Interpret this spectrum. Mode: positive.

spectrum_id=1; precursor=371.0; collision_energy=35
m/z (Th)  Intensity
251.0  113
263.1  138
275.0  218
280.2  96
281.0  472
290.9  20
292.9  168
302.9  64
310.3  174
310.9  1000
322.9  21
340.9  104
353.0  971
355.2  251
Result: Likely inorganic or metal-containing ion. Confidence 0.65. tR 386 s.

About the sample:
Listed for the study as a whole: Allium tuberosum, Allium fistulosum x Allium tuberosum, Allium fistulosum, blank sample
Mass spectrometer: LTQ-FT (Thermo Fisher Scientific)
Run details: cultivar: Nissatonegi; tissue: leaf; organism: Allium fistulosum
Dataset: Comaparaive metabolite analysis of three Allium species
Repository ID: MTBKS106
